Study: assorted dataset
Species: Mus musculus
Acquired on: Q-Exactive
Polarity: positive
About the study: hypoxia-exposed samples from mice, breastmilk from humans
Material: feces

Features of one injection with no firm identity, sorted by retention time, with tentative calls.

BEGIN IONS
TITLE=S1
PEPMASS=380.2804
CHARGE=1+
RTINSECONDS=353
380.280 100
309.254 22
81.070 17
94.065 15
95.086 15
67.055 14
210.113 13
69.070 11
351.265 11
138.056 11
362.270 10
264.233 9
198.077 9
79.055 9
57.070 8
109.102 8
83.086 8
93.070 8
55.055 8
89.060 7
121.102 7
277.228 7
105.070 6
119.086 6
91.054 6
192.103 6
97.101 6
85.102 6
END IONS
The ion is C22H38NO4+. Confidence 0.97.
Peak assignments: m/z 380.280 C22H38NO4+ (precursor) | m/z 362.270 C22H36NO3+ (loss of H2O) | m/z 264.233 C17H30NO+ | m/z 210.113 C11H16NO3+ | m/z 198.077 C9H12NO4+ | m/z 192.103 C11H14NO2+ | m/z 138.056 C7H8NO2+ | m/z 121.102 C9H13+ | m/z 119.086 C9H11+ | m/z 109.102 C8H13+ | m/z 105.070 C8H9+ | m/z 97.101 C7H13+ | m/z 95.086 C7H11+ | m/z 94.065 C6H8N+ | m/z 93.070 C7H9+ | m/z 91.054 C7H7+ | m/z 85.102 C6H13+ | m/z 83.086 C6H11+ | m/z 81.070 C6H9+ | m/z 79.055 C6H7+ | m/z 69.070 C5H9+ | m/z 67.055 C5H7+ | m/z 57.070 C4H9+ | m/z 55.055 C4H7+

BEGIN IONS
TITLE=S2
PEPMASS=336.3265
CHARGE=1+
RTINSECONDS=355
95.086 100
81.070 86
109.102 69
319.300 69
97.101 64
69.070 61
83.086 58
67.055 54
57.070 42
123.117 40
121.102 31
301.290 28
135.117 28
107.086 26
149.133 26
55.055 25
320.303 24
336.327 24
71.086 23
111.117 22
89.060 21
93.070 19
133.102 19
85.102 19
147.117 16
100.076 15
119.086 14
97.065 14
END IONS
A weak lead: FA 22:2 amide, C22H41NO, [M+H]+. Confidence 0.61.
Peak assignments: m/z 336.327 C22H42NO+ (precursor) | m/z 319.300 C22H39O+ (loss of NH3) | m/z 301.290 C22H37+ (loss of H2O + NH3) | m/z 149.133 C11H17+ | m/z 147.117 C11H15+ | m/z 135.117 C10H15+ | m/z 133.102 C10H13+ | m/z 123.117 C9H15+ | m/z 121.102 C9H13+ | m/z 119.086 C9H11+ | m/z 111.117 C8H15+ | m/z 109.102 C8H13+ | m/z 107.086 C8H11+ | m/z 100.076 C5H10NO+ | m/z 97.101 C7H13+ | m/z 97.065 C6H9O+ | m/z 95.086 C7H11+ | m/z 93.070 C7H9+ | m/z 85.102 C6H13+ | m/z 83.086 C6H11+ | m/z 81.070 C6H9+ | m/z 71.086 C5H11+ | m/z 69.070 C5H9+ | m/z 67.055 C5H7+ | m/z 57.070 C4H9+ | m/z 55.055 C4H7+

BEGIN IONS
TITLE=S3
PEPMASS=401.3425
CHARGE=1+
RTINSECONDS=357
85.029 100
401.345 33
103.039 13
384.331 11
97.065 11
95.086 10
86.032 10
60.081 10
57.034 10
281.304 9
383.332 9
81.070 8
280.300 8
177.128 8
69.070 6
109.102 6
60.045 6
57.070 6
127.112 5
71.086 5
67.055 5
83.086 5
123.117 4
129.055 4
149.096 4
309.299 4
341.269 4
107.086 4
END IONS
Ion C27H45O2+, likely [M+H]+ of C27H44O2; structure open. Likely class: Steroids and steroid derivatives. Confidence 0.82.
Peak assignments: m/z 401.345 C27H45O2+ (precursor) | m/z 383.332 C27H43O+ (loss of H2O) | m/z 177.128 C12H17O+ | m/z 127.112 C8H15O+ | m/z 123.117 C9H15+ | m/z 109.102 C8H13+ | m/z 97.065 C6H9O+ | m/z 95.086 C7H11+ | m/z 85.029 C4H5O2+ | m/z 83.086 C6H11+ | m/z 81.070 C6H9+ | m/z 71.086 C5H11+ | m/z 69.070 C5H9+ | m/z 67.055 C5H7+ | m/z 57.070 C4H9+ | m/z 57.034 C3H5O+
Structure candidates for C27H44O2 [M+H]+, most likely first: 7-Oxocholesterol, CC(C)CCCC(C)C1CCC2C3C(=O)C=C4CC(O)CCC4(C)C3CCC12C, p=0.18 | C=C1CC(O)C(O)CC1=CC=C1CCCC2(C)C1CCC2C(C)CCCC(C)C, p=0.09 | CC(C)CCCC(C)C1CCC2C3CCC4CC(=O)C(=O)CC4(C)C3CCC12C, p=0.05 | CC(C)CCCC(C)C1CCC2C3C(=O)C=C4CCCC(O)C4(C)C3CCC12C, p=0.04 | CC(C)CCCC(C)C1CCC2C3CC(=O)C4=CC(O)CCC4(C)C3CCC12C (in silico), p=0.03 | other, p=0.61

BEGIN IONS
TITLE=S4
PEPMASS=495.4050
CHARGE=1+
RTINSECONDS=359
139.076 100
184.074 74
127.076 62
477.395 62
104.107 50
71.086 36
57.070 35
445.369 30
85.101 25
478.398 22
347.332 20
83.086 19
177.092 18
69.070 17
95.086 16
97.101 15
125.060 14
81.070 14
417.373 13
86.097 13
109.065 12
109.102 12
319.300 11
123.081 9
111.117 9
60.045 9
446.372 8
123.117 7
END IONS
Precursor loses H2O to 477.395. Small ions: 139.076 C8H11O2+, 127.076 C7H11O2+, 125.060 C7H9O2+, 123.117 C9H15+, 123.081 C8H11O+, 111.117 C8H15+, 109.102 C8H13+, 109.065 C7H9O+, 104.107 C5H14NO+, 97.101 C7H13+, 95.086 C7H11+, 86.097 C5H12N+, 85.101 C6H13+, 83.086 C6H11+, 81.070 C6H9+, 71.086 C5H11+, 69.070 C5H9+, 60.045 C2H6NO+, 57.070 C4H9+.

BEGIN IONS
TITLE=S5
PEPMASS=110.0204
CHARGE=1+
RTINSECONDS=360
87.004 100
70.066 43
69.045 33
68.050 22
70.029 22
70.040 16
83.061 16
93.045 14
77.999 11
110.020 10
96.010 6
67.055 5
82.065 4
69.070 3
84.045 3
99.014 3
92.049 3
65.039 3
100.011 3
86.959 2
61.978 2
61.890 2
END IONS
Small ions: 70.029 C3H4NO+.

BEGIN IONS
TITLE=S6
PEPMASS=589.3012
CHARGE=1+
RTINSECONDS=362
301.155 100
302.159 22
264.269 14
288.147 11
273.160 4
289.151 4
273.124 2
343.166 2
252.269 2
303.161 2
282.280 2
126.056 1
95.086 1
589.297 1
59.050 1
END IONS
Best ion formula, uncertain: C33H41N4O6+. Confidence 0.54.
Peak assignments: m/z 589.297 C33H41N4O6+ (precursor) | m/z 301.155 C17H21N2O3+ | m/z 288.147 C16H20N2O3+• | m/z 273.160 C16H21N2O2+
Structure candidates for C33H40N4O6 [M+H]+, most likely first: CCC1=C(C)C(=Cc2[nH]c(Cc3[nH]c(C=C4NC(=O)C(C)=C4CC)c(C)c3CCC(=O)O)c(CCC(=O)O)c2C)NC1=O, p=0.30 | CC=c1c(C)c(O)[nH]c1=Cc1[nH]c(Cc2[nH]c(C=c3[nH]c(O)c(C)c3=CC)c(CCC(=O)O)c2C)c(C)c1CCC(=O)O, p=0.07 | CCC1=C(C)C(=O)N=C1Cc1[nH]c(Cc2[nH]c(CC3=NC(=O)C(C)=C3CC)c(C)c2CCC(=O)O)c(CCC(=O)O)c1C, p=0.05 | CCC1=C(C)C(=Cc2[nH]c(Cc3[nH]c(C=C4NC(=O)C(CC)=C4C)c(C)c3CCC(=O)O)c(CCC(=O)O)c2C)NC1=O, p=0.05 | other, p=0.53

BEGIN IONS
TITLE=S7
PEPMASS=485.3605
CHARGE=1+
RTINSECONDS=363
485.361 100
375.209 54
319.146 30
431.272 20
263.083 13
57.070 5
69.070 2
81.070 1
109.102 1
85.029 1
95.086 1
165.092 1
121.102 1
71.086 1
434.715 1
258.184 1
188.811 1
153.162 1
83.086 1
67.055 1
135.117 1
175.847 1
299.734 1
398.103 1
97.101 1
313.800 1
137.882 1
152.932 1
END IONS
The ion is C29H50NaO4+. This ion alone may not settle the call.

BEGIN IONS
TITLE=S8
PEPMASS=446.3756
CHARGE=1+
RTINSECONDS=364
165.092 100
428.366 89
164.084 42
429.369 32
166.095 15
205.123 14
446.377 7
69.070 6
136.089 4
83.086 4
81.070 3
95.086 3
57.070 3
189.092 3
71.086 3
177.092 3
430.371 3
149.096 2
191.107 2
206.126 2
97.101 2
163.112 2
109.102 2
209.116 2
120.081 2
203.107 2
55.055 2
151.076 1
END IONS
Precursor loses H2O to 428.366. Ranked ion formulas (unconfirmed): C27H48N3O2+ (score 0.81, explains 80%). If right, neutral C27H47N3O2, [M+H]+. Assuming C27H48N3O2+: fragment formulas: 428.366 C27H46N3O+, 205.123 C13H17O2+, 165.092 C10H13O2+, 69.070 C5H9+.

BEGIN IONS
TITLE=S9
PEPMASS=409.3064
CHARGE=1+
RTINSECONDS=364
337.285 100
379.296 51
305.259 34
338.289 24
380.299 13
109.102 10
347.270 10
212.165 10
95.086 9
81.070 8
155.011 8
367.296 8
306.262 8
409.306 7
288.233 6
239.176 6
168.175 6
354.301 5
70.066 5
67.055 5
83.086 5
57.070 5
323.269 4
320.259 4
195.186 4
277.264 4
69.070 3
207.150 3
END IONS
Best ion formula, uncertain: C23H41N2O4+. Confidence 0.78.
Peak assignments: m/z 409.306 C23H41N2O4+ (precursor) | m/z 379.296 C22H39N2O3+ (loss of CH2O) | m/z 367.296 C21H39N2O3+ (loss of C2H2O) | m/z 354.301 C21H40NO3+ (loss of C2HNO) | m/z 347.270 C21H35N2O2+ (loss of C2H6O2) | m/z 337.285 C20H37N2O2+ (loss of C3H4O2) | m/z 323.269 C19H35N2O2+ (loss of C4H6O2) | m/z 320.259 C20H34NO2+ (loss of C3H7NO2) | m/z 305.259 C19H33N2O+ | m/z 288.233 C19H30NO+ | m/z 239.176 C13H23N2O2+ | m/z 212.165 C12H22NO2+ | m/z 195.186 C12H23N2+ | m/z 168.175 C11H22N+ | m/z 109.102 C8H13+ | m/z 95.086 C7H11+ | m/z 83.086 C6H11+ | m/z 81.070 C6H9+ | m/z 70.066 C4H8N+ | m/z 67.055 C5H7+ | m/z 57.070 C4H9+

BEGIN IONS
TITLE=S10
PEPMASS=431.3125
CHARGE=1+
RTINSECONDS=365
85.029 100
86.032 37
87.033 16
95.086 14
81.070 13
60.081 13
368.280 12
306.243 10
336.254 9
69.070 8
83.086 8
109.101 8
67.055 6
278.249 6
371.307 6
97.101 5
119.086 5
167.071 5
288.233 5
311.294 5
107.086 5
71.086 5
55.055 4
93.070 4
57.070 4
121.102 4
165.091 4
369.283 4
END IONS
Small ions: 119.086 C9H11+, 109.101 C8H13+, 97.101 C7H13+, 95.086 C7H11+, 85.029 C4H5O2+, 83.086 C6H11+, 81.070 C6H9+, 69.070 C5H9+, 67.055 C5H7+, 60.081 C3H10N+.

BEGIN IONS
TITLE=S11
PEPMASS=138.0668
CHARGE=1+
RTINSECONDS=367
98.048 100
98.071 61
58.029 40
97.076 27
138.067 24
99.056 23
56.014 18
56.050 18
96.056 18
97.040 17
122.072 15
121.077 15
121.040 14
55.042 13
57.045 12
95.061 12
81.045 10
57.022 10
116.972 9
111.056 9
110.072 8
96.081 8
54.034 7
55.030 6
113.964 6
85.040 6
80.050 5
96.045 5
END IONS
Best ion formula, uncertain: C6H8N3O+. This ion alone may not settle the call. Confidence 0.66.
Peak assignments: m/z 138.067 C6H8N3O+ (precursor) | m/z 121.040 C6H5N2O+ (loss of NH3) | m/z 111.056 C5H7N2O+ (loss of HCN) | m/z 110.072 C5H8N3+ (loss of CO) | m/z 99.056 C4H7N2O+ (loss of C2HN) | m/z 97.040 C4H5N2O+ (loss of C2H3N) | m/z 96.056 C4H6N3+ (loss of C2H2O) | m/z 96.045 C5H6NO+ (loss of CH2N2) | m/z 95.061 C5H7N2+ (loss of HNCO) | m/z 85.040 C3H5N2O+ (loss of C3H3N) | m/z 81.045 C4H5N2+ (loss of C2H3NO) | m/z 80.050 C5H6N+ (loss of CH2N2O) | m/z 58.029 C2H4NO+ (loss of C4H4N2) | m/z 57.045 C2H5N2+ (loss of C4H3NO) | m/z 56.050 C3H6N+ (loss of C3H2N2O) | m/z 56.014 C2H2NO+ (loss of C4H6N2) | m/z 55.030 C2H3N2+ (loss of C4H5NO) | m/z 54.034 C3H4N+ (loss of C3H4N2O)

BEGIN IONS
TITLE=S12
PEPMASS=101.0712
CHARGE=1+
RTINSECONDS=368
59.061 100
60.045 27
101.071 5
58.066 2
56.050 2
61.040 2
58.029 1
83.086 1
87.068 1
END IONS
Ion C4H9N2O+, likely [M+H]+ of C4H8N2O; structure open. Confidence 0.78.
Peak assignments: m/z 101.071 C4H9N2O+ (precursor) | m/z 60.045 C2H6NO+ (loss of C2H3N) | m/z 59.061 C2H7N2+ (loss of C2H2O)
Structure candidates for C4H8N2O [M+H]+, most likely first: N-(1-aminoethenyl)acetamide, C=C(N)NC(C)=O, p=0.19 | N-(methyliminomethyl)acetamide, CN=CNC(C)=O, p=0.07 | other, p=0.74

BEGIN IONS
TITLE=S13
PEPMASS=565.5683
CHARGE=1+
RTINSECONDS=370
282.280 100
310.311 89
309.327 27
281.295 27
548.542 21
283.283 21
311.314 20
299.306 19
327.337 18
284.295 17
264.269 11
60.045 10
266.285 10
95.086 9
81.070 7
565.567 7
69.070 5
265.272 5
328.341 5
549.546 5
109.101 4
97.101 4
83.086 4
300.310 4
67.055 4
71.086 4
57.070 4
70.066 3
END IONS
[M+H]+ of C36H72N2O2; probably N-[2-(hexadecanoylamino)ethyl]octadecanamide, CCCCCCCCCCCCCCCCCC(=O)NCCNC(=O)CCCCCCCCCCCCCCC or a near isomer. Confidence 0.71.
Peak assignments: m/z 565.567 C36H73N2O2+ (precursor) | m/z 548.542 C36H70NO2+ (loss of NH3) | m/z 327.337 C20H43N2O+ | m/z 310.311 C20H40NO+ | m/z 309.327 C20H41N2+ | m/z 299.306 C18H39N2O+ | m/z 284.295 C18H38NO+ | m/z 282.280 C18H36NO+ | m/z 281.295 C18H37N2+ | m/z 266.285 C18H36N+ | m/z 264.269 C18H34N+ | m/z 109.101 C8H13+ | m/z 97.101 C7H13+ | m/z 95.086 C7H11+ | m/z 83.086 C6H11+ | m/z 81.070 C6H9+ | m/z 69.070 C5H9+ | m/z 60.045 C2H6NO+
Structure candidates for C36H72N2O2 [M+H]+, most likely first: N-[2-(hexadecanoylamino)ethyl]octadecanamide, CCCCCCCCCCCCCCCCCC(=O)NCCNC(=O)CCCCCCCCCCCCCCC, p=0.71 | other, p=0.29

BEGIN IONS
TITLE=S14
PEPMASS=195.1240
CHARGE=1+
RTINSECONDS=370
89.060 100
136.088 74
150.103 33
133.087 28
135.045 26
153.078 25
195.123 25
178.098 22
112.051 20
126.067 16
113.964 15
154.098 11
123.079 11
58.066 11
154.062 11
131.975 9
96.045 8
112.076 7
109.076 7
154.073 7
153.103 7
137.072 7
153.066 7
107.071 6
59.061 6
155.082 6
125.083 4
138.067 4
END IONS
Best ion formula, uncertain: C9H15N4O+. This ion alone may not settle the call. Confidence 0.88.
Peak assignments: m/z 195.123 C9H15N4O+ (precursor) | m/z 178.098 C9H12N3O+ (loss of NH3) | m/z 154.098 C7H12N3O+ (loss of C2H3N) | m/z 153.103 C8H13N2O+ (loss of CH2N2) | m/z 153.078 C6H9N4O+ (loss of C3H6) | m/z 150.103 C8H12N3+ (loss of CH3NO) | m/z 137.072 C7H9N2O+ (loss of C2H6N2) | m/z 136.088 C7H10N3+ (loss of C2H5NO) | m/z 126.067 C5H8N3O+ (loss of C4H7N) | m/z 123.079 C6H9N3+• | m/z 112.076 C6H10NO+ (loss of C3H5N3) | m/z 112.051 C4H6N3O+ (loss of C5H9N) | m/z 109.076 C6H9N2+ (loss of C3H6N2O) | m/z 96.045 C5H6NO+ (loss of C4H9N3) | m/z 59.061 C2H7N2+ | m/z 58.066 C3H8N+

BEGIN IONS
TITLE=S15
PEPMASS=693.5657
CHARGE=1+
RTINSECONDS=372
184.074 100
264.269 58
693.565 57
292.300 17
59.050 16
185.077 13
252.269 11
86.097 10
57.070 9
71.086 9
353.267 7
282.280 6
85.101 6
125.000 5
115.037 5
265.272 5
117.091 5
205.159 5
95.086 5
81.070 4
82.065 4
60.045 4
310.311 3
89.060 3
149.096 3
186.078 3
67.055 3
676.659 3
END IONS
Small ions: 86.097 C5H12N+, 85.101 C6H13+, 71.086 C5H11+, 59.050 C3H7O+, 57.070 C4H9+.

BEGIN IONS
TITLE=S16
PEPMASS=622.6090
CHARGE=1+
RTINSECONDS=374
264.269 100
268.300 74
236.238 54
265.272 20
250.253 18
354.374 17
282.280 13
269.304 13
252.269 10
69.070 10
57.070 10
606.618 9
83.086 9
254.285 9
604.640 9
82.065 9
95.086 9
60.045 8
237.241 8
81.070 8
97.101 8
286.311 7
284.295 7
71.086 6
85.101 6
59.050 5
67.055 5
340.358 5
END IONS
Small ions: 97.101 C7H13+, 95.086 C7H11+, 85.101 C6H13+, 83.086 C6H11+, 82.065 C5H8N+, 81.070 C6H9+, 71.086 C5H11+, 69.070 C5H9+, 67.055 C5H7+, 60.045 C2H6NO+, 59.050 C3H7O+, 57.070 C4H9+.

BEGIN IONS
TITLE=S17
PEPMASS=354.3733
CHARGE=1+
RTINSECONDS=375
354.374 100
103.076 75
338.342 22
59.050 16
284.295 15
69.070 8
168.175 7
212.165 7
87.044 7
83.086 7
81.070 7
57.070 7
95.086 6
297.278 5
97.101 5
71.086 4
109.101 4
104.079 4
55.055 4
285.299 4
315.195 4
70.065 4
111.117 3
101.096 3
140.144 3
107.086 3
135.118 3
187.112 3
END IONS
Best ion formula, uncertain: C23H48NO+. This spectrum alone may not be enough to confirm it.

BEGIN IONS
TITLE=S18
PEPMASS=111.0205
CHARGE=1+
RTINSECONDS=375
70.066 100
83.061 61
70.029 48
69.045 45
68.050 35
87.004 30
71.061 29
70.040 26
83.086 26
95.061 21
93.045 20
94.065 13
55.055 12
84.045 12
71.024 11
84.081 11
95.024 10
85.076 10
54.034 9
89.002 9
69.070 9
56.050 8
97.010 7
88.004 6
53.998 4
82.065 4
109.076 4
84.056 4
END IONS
Small ions: 95.024 C4H3N2O+, 71.024 C2H3N2O+.

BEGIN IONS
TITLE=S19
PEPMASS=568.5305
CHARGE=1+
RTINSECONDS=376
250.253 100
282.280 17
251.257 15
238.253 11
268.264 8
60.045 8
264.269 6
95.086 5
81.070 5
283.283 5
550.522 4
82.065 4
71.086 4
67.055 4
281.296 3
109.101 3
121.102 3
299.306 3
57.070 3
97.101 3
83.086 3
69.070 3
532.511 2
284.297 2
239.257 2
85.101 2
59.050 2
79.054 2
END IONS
Likely the lipid Cer 35:1;O3 (C35H69NO4, [M+H]+). Confidence 0.90.
Peak assignments: m/z 282.280 C18H36NO+ | m/z 268.264 C17H34NO+ | m/z 264.269 C18H34N+ | m/z 250.253 C17H32N+ | m/z 238.253 C16H32N+ | m/z 95.086 C7H11+ | m/z 81.070 C6H9+ | m/z 60.045 C2H6NO+
